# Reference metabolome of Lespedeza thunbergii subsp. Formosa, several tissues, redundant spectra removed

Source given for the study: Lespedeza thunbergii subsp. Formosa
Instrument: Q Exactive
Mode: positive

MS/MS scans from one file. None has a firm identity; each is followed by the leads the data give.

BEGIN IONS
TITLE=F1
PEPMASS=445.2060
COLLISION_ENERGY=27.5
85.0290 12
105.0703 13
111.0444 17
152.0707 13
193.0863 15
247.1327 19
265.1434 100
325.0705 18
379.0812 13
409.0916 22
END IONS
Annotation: Losses from the precursor: C6H12O6 to 265.1434. Small ions: 152.0707 C8H10NO2+, 111.0444 C6H7O2+, 105.0703 C8H9+, 85.0290 C4H5O2+.

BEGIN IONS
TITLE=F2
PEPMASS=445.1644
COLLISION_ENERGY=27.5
161.0597 100 C10H9O2+
181.0645 44 C13H9O+
199.0753 49 C13H11O2+
201.0907 37 C13H13O2+
227.0701 54 C14H11O3+
237.0543 44 C15H9O3+
255.0649 51 C15H11O4+
267.1016 42 C17H15O3+
295.0961 38 C18H15O4+
445.1643 75 C27H25O6+ (precursor)
END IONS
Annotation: C27H25O6+; most likely C27H24O6 as [M+H]+. No structure assigned. (p = 0.75)

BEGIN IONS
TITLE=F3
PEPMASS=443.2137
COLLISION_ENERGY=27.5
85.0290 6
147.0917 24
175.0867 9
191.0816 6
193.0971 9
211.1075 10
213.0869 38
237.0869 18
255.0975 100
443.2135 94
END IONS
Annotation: Candidate ion formulas, none certain: C19H31N4O8+ (97% of fragment height). The first would be C19H30N4O8 as [M+H]+. Under C19H31N4O8+: peaks explained: 255.0975 C11H15N2O5+, 237.0869 C11H13N2O4+, 213.0869 C9H13N2O4+, 211.1075 C10H15N2O3+, 193.0971 C10H13N2O2+, 191.0816 C10H11N2O2+, 175.0867 C10H11N2O+, 147.0917 C9H11N2+, 85.0290 C4H5O2+.

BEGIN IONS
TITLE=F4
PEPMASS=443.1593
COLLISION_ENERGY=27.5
54.0347 3
55.0424 3
81.0453 20 C4H5N2+
82.0531 9
85.0291 4
122.0714 100 C6H8N3+
123.0793 93 C6H9N3+•
165.0771 4
281.1065 56 C12H17N4O2S+
443.1609 90 C18H27N4O7S+ (precursor)
END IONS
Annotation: Tentative composition C18H27N4O7S+. (p = 0.67).
Candidates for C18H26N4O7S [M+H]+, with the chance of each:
17% Cc1ncc(Cn2c(C)c(CCOC3OC(CO)C(O)C(O)C3O)sc2=O)c(N)n1 (in silico)
83% something else

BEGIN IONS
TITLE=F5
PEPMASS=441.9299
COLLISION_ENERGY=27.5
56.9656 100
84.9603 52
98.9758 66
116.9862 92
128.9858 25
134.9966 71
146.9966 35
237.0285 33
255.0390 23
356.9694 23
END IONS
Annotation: Not annotated.

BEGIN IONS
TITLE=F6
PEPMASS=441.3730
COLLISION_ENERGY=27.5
81.0706 20 C6H9+
93.0704 12 C7H9+
95.0859 26 C7H11+
107.0857 18 C8H11+
109.1014 17 C8H13+
119.0859 13 C9H11+
121.1013 20 C9H13+
123.1167 17 C9H15+
135.1168 12 C10H15+
441.3730 100 C30H49O2+ (precursor)
END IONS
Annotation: C30H49O2+; most likely C30H48O2 as [M+H]+. No structure assigned. Likely class: Prenol lipids. (p = 0.80).
Candidates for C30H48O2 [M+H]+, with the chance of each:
8% allobetulone, CC1(C)CCC23CCC4(C)C(CCC5C6(C)CCC(=O)C(C)(C)C6CCC54C)C2C1OC3
6% Canophyllal, CC1C(=O)CCC2C1(C)CCC1C2(C)CCC2(C)C3CC(C)(C)CCC3(C=O)CCC12C
86% something else

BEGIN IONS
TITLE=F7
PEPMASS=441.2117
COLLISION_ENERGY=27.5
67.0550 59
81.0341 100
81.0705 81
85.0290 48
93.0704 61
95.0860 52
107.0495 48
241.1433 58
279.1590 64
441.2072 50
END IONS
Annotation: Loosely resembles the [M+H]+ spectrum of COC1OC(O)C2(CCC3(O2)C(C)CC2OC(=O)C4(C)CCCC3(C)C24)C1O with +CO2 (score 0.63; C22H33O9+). Candidate ion formulas, none certain: C22H33O9+ (90% of fragment height). The first would be C22H32O9 as [M+H]+. Under C22H33O9+: fragment formulas: 279.1590 C16H23O4+, 241.1433 C13H21O4+, 107.0495 C7H7O+, 95.0860 C7H11+, 93.0704 C7H9+, 85.0290 C4H5O2+, 81.0705 C6H9+, 81.0341 C5H5O+, 67.0550 C5H7+. Losses from the precursor: C6H10O5 to 279.1590.

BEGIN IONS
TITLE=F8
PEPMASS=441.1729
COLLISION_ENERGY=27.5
69.0706 2 C5H9+
81.0341 6 C5H5O+
93.0702 3 C7H9+
137.0598 4 C8H9O2+
217.0854 3 C13H13O3+
289.0523 3
355.1730 3 C16H28NaO7+ (loss of C3H2O3)
397.1829 25 C18H30NaO8+ (loss of CO2)
423.1605 6
441.1726 100 C19H30NaO10+ (precursor)
END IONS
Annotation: Tentative composition C19H30NaO10+. The call may need more than this one scan. (p = 0.53)

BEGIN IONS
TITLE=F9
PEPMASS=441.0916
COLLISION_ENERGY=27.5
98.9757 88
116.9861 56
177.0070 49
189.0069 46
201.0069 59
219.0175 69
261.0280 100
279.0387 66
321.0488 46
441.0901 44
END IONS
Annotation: Reads as metal adduct ion. (p = 0.61)

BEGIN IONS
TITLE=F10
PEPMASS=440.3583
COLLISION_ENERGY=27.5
57.0707 26 C4H9+
71.0863 27 C5H11+
85.1018 27 C6H13+
89.0603 100 C4H9O2+
133.0859 44 C6H13O3+
177.1121 18 C8H17O4+
229.2160 13 C14H29O2+
273.2429 6
283.1749 15 C12H27O7+
423.3315 36 C22H47O7+ (loss of NH3)
END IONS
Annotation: Tentatively CCCCCCCCCCOCCOCCOCCOCCOCCOCCO or a related isomer (C22H46O7, [M+NH4]+). Likely class: Organooxygen compounds. (p = 0.63).
Candidates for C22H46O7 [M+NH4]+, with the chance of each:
63% CCCCCCCCCCOCCOCCOCCOCCOCCOCCO
6% CC(C)CCCCCCCOCCOCCOCCOCCOCCOCCO
31% something else

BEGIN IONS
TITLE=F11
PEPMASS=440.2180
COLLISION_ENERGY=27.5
140.0707 2
148.0755 3
168.0653 3
199.0865 3
225.1019 3
255.1128 13 C15H15N2O2+
269.1284 4
297.1230 4 C17H17N2O3+
315.1337 100 C17H19N2O4+
316.1375 3
END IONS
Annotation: Tentative composition C24H30N3O5+. (p = 0.69)

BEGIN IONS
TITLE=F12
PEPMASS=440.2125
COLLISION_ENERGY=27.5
57.0343 21 C3H5O+
60.0452 17 C2H6NO+
70.0659 61 C4H8N+
73.0291 47 C3H5O2+
85.0290 20 C4H5O2+
98.0968 20 C6H12N+
128.1070 17 C7H14NO+
146.1175 100 C7H16NO2+
308.1700 15 C13H26NO7+
440.2128 67 C18H34NO11+ (precursor)
END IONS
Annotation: Tentative composition C18H34NO11+. (p = 0.73)

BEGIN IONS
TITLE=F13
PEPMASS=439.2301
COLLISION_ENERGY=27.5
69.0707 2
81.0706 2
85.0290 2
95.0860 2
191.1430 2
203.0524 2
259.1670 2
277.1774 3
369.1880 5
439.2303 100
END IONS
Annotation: Candidate ion formulas, none certain: C21H36NaO8+ (90% of fragment height). Losses from the precursor: C6H10O5 to 277.1774, C6H12O6 to 259.1670. Small ions: 95.0860 C7H11+, 85.0290 C4H5O2+, 81.0706 C6H9+.

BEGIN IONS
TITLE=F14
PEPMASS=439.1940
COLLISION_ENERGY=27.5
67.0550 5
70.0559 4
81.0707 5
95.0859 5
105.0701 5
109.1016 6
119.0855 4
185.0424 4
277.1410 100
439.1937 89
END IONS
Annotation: Candidate ion formulas, none certain: C20H32NaO9+ (86% of fragment height). Losses from the precursor: C6H10O5 to 277.1410. Small ions: 109.1016 C8H13+.

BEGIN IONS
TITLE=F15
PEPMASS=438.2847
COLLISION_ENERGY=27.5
70.0659 14 C4H8N+
81.0705 4 C6H9+
88.0763 17 C4H10NO+
102.0917 12 C5H12NO+
149.0233 47 C8H5O3+
193.0494 49 C10H9O4+
228.2321 40 C14H30NO+
237.0754 56 C12H13O5+
324.1140 15
438.2851 100 C24H40NO6+ (precursor)
END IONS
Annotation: Tentative composition C24H40NO6+. (p = 0.60)

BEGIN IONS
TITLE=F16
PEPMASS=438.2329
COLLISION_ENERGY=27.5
73.0291 33 C3H5O2+
85.0291 45 C4H5O2+
97.0288 23 C5H5O2+
105.0702 33 C8H9+
107.0495 30 C7H7O+
136.0755 22
137.0594 29 C8H9O2+
167.0707 35 C9H11O3+
193.0859 52 C11H13O3+
211.0966 100 C11H15O4+
END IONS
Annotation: Tentative composition C19H36NO10+. (p = 0.53)

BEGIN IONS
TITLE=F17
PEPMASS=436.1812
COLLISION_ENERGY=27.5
57.0343 20 C3H5O+
69.0343 30 C4H5O+
73.0291 100 C3H5O2+
85.0290 79 C4H5O2+
97.0288 56 C5H5O2+
115.0392 32 C5H7O3+
125.0598 27 C7H9O2+
127.0391 30 C6H7O3+
133.0496 36 C5H9O4+
145.0496 40 C6H9O4+
END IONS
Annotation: Tentatively guaiacol-GX, COc1ccccc1OC1OC(COC2OCC(O)C(O)C2O)C(O)C(O)C1O or a related isomer (C18H26O11, [M+NH4]+). Likely class: Organooxygen compounds. (p = 0.52).
Candidates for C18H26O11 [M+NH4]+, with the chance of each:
26% guaiacol-GX, COc1ccccc1OC1OC(COC2OCC(O)C(O)C2O)C(O)C(O)C1O
74% something else

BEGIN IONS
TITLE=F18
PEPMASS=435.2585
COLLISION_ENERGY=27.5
81.0705 23 C6H9+
83.0497 23 C5H7O+
85.0290 48 C4H5O2+
93.0704 29 C7H9+
107.0859 29 C8H11+
127.0391 32 C6H7O3+
133.1012 23 C10H13+
169.0859 25 C9H13O3+
237.1848 100 C15H25O2+
273.0732 40
END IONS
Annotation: C21H39O9+; most likely C21H38O9 as [M+H]+. No structure assigned. (p = 0.83)

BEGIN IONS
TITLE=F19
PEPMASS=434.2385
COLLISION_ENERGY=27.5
67.0550 19 C5H7+
81.0705 39 C6H9+
93.0703 21 C7H9+
95.0860 24 C7H11+
107.0495 24 C7H7O+
159.1169 24 C12H15+
177.1269 27 C12H17O+
187.1119 20 C13H15O+
209.1535 22 C13H21O2+
255.1590 100 C14H23O4+
END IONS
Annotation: Tentative composition C20H36NO9+. (p = 0.53)

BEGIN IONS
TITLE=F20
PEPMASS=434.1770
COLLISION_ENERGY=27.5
69.0342 4 C4H5O+
85.0290 5 C4H5O2+
87.0446 2
97.0288 3
98.9757 2
109.0399 2
126.0662 100 C5H8N3O+
147.0650 2
237.0279 4
272.1240 4
END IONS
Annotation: Tentative composition C17H28N3O10+. (p = 0.80)

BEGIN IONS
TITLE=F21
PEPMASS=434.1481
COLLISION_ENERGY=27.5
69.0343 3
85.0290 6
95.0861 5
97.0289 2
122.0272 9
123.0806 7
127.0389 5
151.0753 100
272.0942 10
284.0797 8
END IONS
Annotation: Candidate ion formulas, none certain: C18H28NO9S+ (82% of fragment height). Small ions: 127.0389 C6H7O3+, 123.0806 C8H11O+, 85.0290 C4H5O2+.

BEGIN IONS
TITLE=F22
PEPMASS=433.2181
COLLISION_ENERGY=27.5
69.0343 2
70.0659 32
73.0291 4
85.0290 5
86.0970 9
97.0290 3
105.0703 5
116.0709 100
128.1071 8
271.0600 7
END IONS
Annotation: Small ions: 128.1071 C7H14NO+, 116.0709 C5H10NO2+, 105.0703 C8H9+, 86.0970 C5H12N+, 85.0290 C4H5O2+.

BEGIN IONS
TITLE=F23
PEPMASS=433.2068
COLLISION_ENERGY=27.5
81.0705 69 C6H9+
93.0704 68 C7H9+
95.0860 60 C7H11+
105.0702 61 C8H9+
121.0649 61 C8H9O+
147.1168 60 C11H15+
217.1224 89 C14H17O2+
235.1328 87 C14H19O3+
253.1434 100 C14H21O4+
271.0602 49
END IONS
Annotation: C20H33O10+; most likely C20H32O10 as [M+H]+. No structure assigned. (p = 0.85)

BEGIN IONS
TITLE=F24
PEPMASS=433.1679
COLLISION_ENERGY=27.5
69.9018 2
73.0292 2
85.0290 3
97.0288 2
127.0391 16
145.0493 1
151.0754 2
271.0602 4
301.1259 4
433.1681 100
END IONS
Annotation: Candidate ion formulas, none certain: C23H29O6S+ (77% of fragment height). Under C23H29O6S+: main product ions: 301.1259 C18H21O2S+, 271.0602 C15H11O5+, 151.0754 C9H11O2+, 145.0493 C6H9O4+, 127.0391 C6H7O3+, 97.0288 C5H5O2+, 85.0290 C4H5O2+, 73.0292 C3H5O2+. Losses from the precursor: C5H8O4 to 301.1259.

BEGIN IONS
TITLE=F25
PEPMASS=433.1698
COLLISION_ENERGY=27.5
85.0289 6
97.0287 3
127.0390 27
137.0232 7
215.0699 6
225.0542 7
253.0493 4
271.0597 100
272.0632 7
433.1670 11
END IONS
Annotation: Small ions: 127.0390 C6H7O3+, 85.0289 C4H5O2+.

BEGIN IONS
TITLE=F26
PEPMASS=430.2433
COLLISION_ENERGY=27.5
59.0499 12 C3H7O+
85.0290 11 C4H5O2+
105.0703 25 C8H9+
119.0858 30 C9H11+
145.1010 13 C11H13+
147.1168 47 C11H15+
149.0960 12 C10H13O+
189.1273 60 C13H17O+
207.1379 100 C13H19O2+
250.1801 35 C15H24NO2+
END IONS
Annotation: Tentative composition C21H36NO8+. (p = 0.63)

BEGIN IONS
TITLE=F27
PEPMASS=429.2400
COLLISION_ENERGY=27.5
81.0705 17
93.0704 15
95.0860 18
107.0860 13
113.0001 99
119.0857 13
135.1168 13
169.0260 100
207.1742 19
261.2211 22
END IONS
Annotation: Candidate ion formulas, none certain: C22H38O6P+ (93% of fragment height). The first would be C22H37O6P as [M+H]+. Under C22H38O6P+: assigned ions: 261.2211 C18H29O+, 207.1742 C14H23O+, 169.0260 C4H10O5P+, 135.1168 C10H15+, 119.0857 C9H11+, 113.0001 CH6O4P+, 107.0860 C8H11+, 95.0860 C7H11+, 93.0704 C7H9+, 81.0705 C6H9+.

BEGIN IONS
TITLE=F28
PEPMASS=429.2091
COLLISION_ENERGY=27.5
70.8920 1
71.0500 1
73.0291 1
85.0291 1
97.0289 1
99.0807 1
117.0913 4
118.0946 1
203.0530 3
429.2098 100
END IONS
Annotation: Small ions: 117.0913 C6H13O2+, 99.0807 C6H11O+, 97.0289 C5H5O2+, 85.0291 C4H5O2+, 73.0291 C3H5O2+.

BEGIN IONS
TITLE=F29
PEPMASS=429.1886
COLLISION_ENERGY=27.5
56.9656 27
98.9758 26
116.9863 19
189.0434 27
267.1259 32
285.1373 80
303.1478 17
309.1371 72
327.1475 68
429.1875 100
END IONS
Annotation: Unassigned.

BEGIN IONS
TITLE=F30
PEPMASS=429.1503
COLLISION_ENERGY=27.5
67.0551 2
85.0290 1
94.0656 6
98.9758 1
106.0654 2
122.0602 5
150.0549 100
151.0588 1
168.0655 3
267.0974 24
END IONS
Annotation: Candidate ion formulas, none certain: C18H25N2O10+ (85% of fragment height). The first would be C18H24N2O10 as [M+H]+. Under C18H25N2O10+: assigned ions: 267.0974 C12H15N2O5+, 150.0549 C8H8NO2+, 122.0602 C7H8NO+, 94.0656 C6H8N+. Losses from the precursor: C6H10O5 to 267.0974.
